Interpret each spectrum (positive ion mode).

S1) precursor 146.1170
50-100%: m/z 87.0445 [C4H7O2+ loss of C3H9N], 146.1167 [precursor]
0-15%: m/z 84.0454 [C4H6NO+ loss of C3H10O], 60.0833, 88.0498, 58.0688, 61.0882
Interpretation: [M]+ of C7H16NO2; best candidate, uncertain: Acetylcholine, CC(=O)OCC[N+](C)(C)C. Likely class: Organonitrogen compounds. (p = 0.70). Retention 0.3 min.
Chance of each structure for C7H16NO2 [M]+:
  Acetylcholine, CC(=O)OCC[N+](C)(C)C (0.70)
  Deoxycarnitine, C[N+](C)(C)CCCC(=O)O (0.05)
  other (0.25)

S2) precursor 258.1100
50-100%: m/z 130.0495 [C5H8NO3+]
15-50%: m/z 84.0449 [C4H6NO+], 124.9989 [C2H6O4P+]
0-15%: m/z 184.0727 [C5H15NO4P+ loss of C3H6O2], 131.0543, 104.1034, 86.0978
Interpretation: Best ion formula, uncertain: C8H21NO6P+. (p = 0.66). Retention 0.3 min.

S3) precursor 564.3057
50-100%: m/z 505.2318 [C25H39NaO7P+ loss of C3H9N]
15-50%: m/z 506.2363, 104.1078 [C5H14NO+], 564.3054 [precursor], 146.9837 [C4H4O4P+]
0-15%: m/z 461.2058 [C23H35NaO6P+], 86.0968, 507.2431, 359.2531, 381.2363, 341.1821, 184.0726, 360.2631, 131.0833, 524.3081
Interpretation: Likely the lipid LPC 20:5 (C28H48NO7P, [M+Na]+). (p = 0.73). Retention 6.5 min.

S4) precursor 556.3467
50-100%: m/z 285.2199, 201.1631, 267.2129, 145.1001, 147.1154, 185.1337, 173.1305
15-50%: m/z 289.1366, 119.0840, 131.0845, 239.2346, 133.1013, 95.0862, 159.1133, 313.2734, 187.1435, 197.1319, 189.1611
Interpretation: Fragments with one fitting formula: 133.1013 C10H13+, 95.0862 C7H11+. Retention 6.9 min.

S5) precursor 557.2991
50-100%: m/z 313.2725 [C19H37O3+], 239.2363 [C16H31O+]
15-50%: m/z 314.2785
0-15%: m/z 240.2382, 257.2452, 85.1021 [C6H13+], 95.0873, 221.2259 [C16H29+], 109.1010 [C8H13+], 331.2862 [C19H39O4+], 191.0034 [C2H7O10+], 258.2606, 83.0852 [C6H11+], 123.1207, 97.1008, 151.1478, 332.2863
Interpretation: Tentatively the lipid SQMG 16:0 (C25H48O11S, [M+H]+). (p = 0.66). Retention 7.0 min.

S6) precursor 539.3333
50-100%: m/z 367.3210 [C23H43O3+]
15-50%: m/z 368.3222, 98.9851 [H4O4P+]
0-15%: m/z 173.0199 [C3H10O6P+], 155.0106 [C3H8O5P+], 135.1121
Interpretation: Likely the lipid LPG 20:1 (C26H51O9P, [M+H]+). (p = 0.72). Retention 7.9 min.

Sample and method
Source given for the study: food metagenome
Instrument: maXis
Preparation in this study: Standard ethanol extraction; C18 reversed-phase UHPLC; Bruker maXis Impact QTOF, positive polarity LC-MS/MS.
Method: C18 RP-UHPLC, positive mode, maXis Impact
Material: 18 roasted seaweed nori
Extract: ethanol
Study: GFOP - Food - Plate20 fruit/veg
Tags: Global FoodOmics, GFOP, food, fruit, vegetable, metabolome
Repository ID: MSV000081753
